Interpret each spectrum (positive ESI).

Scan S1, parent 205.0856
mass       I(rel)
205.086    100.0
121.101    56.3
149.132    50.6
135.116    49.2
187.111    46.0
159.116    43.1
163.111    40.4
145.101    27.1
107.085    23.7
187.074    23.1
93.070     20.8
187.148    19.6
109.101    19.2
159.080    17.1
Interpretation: The ion is C12H13O3+. RT = 5315 s

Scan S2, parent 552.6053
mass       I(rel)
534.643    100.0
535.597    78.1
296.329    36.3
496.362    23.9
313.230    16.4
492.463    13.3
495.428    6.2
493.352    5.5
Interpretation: Ion formula probably C37H78NO+. RT = 5356 s

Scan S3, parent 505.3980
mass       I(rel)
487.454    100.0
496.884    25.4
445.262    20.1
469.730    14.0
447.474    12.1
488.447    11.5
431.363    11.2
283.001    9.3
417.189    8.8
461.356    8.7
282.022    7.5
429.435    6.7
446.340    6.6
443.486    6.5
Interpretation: Ion formula probably C30H53N2O4+. A better scan would help confirm this. Some main peaks are unassigned, so the spectrum may be mixed. RT = 5362 s

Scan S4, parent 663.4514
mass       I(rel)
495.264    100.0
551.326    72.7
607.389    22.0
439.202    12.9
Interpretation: [M+H]+ of C42H63O4P; probably Tris(2,4-di-tert-butylphenyl)phosphate, CC(C)(C)c1ccc(OP(=O)(Oc2ccc(C(C)(C)C)cc2C(C)(C)C)Oc2ccc(C(C)(C)C)cc2C(C)(C)C)c(C(C)(C)C)c1 or a near isomer. RT = 5329 s.
Assigned peaks: 439.202 C26H32O4P+; 495.264 C30H40O4P+; 551.326 C34H48O4P+; 607.389 C38H56O4P+ (C4H8 lost)
Structure candidates for C42H63O4P [M+H]+, most likely first: 0.49 Tris(2,4-di-tert-butylphenyl)phosphate, CC(C)(C)c1ccc(OP(=O)(Oc2ccc(C(C)(C)C)cc2C(C)(C)C)Oc2ccc(C(C)(C)C)cc2C(C)(C)C)c(C(C)(C)C)c1; 0.04 tris(3,5-ditert-butylphenyl) phosphate, CC(C)(C)c1cc(OP(=O)(Oc2cc(C(C)(C)C)cc(C(C)(C)C)c2)Oc2cc(C(C)(C)C)cc(C(C)(C)C)c2)cc(C(C)(C)C)c1; 0.47 other

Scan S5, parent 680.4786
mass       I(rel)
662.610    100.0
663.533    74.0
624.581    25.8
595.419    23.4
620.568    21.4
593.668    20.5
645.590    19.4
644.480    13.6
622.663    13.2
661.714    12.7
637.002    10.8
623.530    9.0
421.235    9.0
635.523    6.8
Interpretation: Ion formula probably C42H67NO4P+. This ion alone may not settle the call. Some main peaks are unassigned, so the spectrum may be mixed. RT = 5373 s

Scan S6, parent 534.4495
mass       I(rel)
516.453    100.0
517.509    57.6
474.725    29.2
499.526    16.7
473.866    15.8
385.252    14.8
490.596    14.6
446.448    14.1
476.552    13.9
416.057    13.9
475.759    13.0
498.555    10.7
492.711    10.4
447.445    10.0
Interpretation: Ion formula probably C33H60NO4+. A better scan would help confirm this. RT = 5379 s

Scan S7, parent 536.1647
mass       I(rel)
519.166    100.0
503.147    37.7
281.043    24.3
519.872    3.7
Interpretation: Likely siloxane background ion. A better scan would help confirm this. RT = 5318 s

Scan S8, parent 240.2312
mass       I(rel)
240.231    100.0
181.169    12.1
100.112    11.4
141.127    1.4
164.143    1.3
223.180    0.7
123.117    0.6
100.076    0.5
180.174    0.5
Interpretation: Ion formula probably C15H30NO+. RT = 5362 s

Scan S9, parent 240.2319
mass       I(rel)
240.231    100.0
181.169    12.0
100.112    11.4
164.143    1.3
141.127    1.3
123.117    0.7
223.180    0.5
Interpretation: Ion formula probably C15H30NO+. RT = 5297 s

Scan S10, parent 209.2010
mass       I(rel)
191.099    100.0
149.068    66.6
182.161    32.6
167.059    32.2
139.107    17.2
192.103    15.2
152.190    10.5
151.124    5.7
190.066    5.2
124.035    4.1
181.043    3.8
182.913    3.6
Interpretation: The ion is C13H25N2+. A better scan would help confirm this. Some main peaks are unassigned, so the spectrum may be mixed. RT = 5304 s

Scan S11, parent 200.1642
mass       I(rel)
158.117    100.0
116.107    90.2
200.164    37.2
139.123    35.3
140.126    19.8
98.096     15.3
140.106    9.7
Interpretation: C11H22NO2+; most likely C11H21NO2 as [M+H]+. No structure assigned. RT = 5315 s.
Assigned peaks: 98.096 C6H12N+; 116.107 C6H14NO+ (C5H8O lost); 140.106 C8H14NO+ (C3H8O lost); 158.117 C8H16NO2+ (C3H6 lost); 200.164 precursor

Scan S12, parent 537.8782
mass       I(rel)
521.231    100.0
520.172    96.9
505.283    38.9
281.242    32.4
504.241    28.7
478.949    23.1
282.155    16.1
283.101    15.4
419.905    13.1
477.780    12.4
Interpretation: Likely inorganic or metal-containing ion. A better scan would help confirm this. RT = 5280 s

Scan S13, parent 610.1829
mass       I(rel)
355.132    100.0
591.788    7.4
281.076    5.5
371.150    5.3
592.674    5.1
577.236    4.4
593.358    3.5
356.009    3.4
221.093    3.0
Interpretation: Likely siloxane background ion. A better scan would help confirm this. RT = 5324 s

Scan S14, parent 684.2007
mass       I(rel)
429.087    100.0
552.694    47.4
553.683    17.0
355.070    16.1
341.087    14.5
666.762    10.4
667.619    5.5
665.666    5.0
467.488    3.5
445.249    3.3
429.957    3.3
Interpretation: Likely siloxane background ion. A better scan would help confirm this. RT = 5342 s

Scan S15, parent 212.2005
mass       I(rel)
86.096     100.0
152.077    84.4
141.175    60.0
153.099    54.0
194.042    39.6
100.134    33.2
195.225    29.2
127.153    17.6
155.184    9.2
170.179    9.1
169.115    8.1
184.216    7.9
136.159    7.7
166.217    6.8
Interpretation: C13H26NO+; most likely C13H25NO as [M+H]+. No structure assigned. Some main peaks are unassigned, so the spectrum may be mixed. RT = 5274 s

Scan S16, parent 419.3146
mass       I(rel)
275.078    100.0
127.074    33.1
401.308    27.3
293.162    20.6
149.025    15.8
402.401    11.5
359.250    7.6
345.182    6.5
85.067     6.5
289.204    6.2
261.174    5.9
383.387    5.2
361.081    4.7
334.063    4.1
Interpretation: Ion formula probably C26H43O4+. Some main peaks are unassigned, so the spectrum may be mixed. RT = 5341 s

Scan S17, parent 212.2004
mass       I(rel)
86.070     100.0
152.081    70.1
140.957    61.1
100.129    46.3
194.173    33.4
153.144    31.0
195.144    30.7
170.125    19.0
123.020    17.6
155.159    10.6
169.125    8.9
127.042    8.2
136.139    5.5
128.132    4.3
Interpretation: Ion formula probably C13H26NO+. Some main peaks are unassigned, so the spectrum may be mixed. RT = 5340 s

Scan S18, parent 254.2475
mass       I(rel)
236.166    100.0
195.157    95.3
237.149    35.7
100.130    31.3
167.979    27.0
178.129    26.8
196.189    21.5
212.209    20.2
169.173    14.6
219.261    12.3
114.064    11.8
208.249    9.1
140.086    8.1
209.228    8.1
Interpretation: Ion formula probably C16H32NO+. A better scan would help confirm this. Some main peaks are unassigned, so the spectrum may be mixed. RT = 5308 s

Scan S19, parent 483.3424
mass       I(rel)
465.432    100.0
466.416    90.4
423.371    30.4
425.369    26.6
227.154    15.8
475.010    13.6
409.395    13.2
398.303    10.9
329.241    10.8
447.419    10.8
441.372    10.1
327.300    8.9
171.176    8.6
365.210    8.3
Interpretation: Ion formula probably C29H48NaO4+. This ion alone may not settle the call. RT = 5374 s

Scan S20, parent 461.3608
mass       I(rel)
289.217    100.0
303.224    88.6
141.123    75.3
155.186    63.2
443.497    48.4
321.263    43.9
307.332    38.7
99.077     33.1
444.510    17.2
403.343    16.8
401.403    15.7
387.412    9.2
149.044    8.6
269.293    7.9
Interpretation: Ion formula probably C29H49O4+. A better scan would help confirm this. Some main peaks are unassigned, so the spectrum may be mixed. RT = 5353 s

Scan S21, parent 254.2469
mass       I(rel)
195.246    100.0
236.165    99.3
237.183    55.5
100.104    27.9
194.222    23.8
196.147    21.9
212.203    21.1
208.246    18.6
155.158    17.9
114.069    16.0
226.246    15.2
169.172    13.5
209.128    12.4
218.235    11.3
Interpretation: Ion formula probably C16H32NO+. A better scan would help confirm this. Some main peaks are unassigned, so the spectrum may be mixed. RT = 5369 s

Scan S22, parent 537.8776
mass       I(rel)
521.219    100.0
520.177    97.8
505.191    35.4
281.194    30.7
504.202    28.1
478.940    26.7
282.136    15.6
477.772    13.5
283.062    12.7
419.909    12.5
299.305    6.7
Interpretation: Likely inorganic or metal-containing ion. A better scan would help confirm this. RT = 5345 s

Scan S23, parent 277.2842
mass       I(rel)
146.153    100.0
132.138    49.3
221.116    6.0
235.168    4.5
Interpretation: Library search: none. Formula: undetermined. Low-mass fragments fit 146.153 C8H20NO+, 132.138 C7H18NO+. RT = 5332 s

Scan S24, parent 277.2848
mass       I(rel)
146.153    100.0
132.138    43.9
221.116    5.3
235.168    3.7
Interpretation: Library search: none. Formula: undetermined. Low-mass fragments fit 146.153 C8H20NO+, 132.138 C7H18NO+. RT = 5265 s

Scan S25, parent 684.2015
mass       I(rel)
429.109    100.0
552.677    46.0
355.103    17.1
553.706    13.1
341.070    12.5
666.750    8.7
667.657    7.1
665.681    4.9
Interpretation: Likely siloxane background ion. A better scan would help confirm this. RT = 5276 s

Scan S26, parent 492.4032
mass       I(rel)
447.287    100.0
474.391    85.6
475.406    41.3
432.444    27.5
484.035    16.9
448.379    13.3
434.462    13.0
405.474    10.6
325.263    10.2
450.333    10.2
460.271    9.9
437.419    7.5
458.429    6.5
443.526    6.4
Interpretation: Ion formula probably C30H54NO4+. RT = 5358 s

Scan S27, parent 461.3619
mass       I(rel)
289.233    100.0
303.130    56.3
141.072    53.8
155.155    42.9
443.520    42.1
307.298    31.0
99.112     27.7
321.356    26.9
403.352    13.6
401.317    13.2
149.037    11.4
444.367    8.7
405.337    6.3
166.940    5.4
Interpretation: Ion formula probably C29H49O4+. A better scan would help confirm this. Some main peaks are unassigned, so the spectrum may be mixed. RT = 5289 s

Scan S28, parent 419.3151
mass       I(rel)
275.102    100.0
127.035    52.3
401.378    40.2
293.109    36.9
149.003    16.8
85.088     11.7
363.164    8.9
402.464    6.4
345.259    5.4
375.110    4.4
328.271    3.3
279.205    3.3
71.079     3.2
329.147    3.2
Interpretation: Ion formula probably C26H43O4+. A better scan would help confirm this. Some main peaks are unassigned, so the spectrum may be mixed. RT = 5275 s

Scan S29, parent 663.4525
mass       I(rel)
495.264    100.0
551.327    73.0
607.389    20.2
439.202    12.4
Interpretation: [M+H]+ of C42H63O4P; probably Tris(2,4-di-tert-butylphenyl)phosphate, CC(C)(C)c1ccc(OP(=O)(Oc2ccc(C(C)(C)C)cc2C(C)(C)C)Oc2ccc(C(C)(C)C)cc2C(C)(C)C)c(C(C)(C)C)c1 or a near isomer. RT = 5263 s.
Assigned peaks: 439.202 C26H32O4P+; 495.264 C30H40O4P+; 551.327 C34H48O4P+; 607.389 C38H56O4P+ (C4H8 lost)
Structure candidates for C42H63O4P [M+H]+, most likely first: 0.49 Tris(2,4-di-tert-butylphenyl)phosphate, CC(C)(C)c1ccc(OP(=O)(Oc2ccc(C(C)(C)C)cc2C(C)(C)C)Oc2ccc(C(C)(C)C)cc2C(C)(C)C)c(C(C)(C)C)c1; 0.04 tris(3,5-ditert-butylphenyl) phosphate, CC(C)(C)c1cc(OP(=O)(Oc2cc(C(C)(C)C)cc(C(C)(C)C)c2)Oc2cc(C(C)(C)C)cc(C(C)(C)C)c2)cc(C(C)(C)C)c1; 0.47 other

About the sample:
Organism or sample type: Homo sapiens
MS platform: LTQ Orbitrap Velos
Study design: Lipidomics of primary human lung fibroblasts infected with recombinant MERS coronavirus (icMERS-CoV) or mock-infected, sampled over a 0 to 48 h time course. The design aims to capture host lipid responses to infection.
Treatment: icMERS-CoV infection
Method: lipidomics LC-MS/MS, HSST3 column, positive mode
Time: 48 h
Material: primary lung fibroblasts
Project: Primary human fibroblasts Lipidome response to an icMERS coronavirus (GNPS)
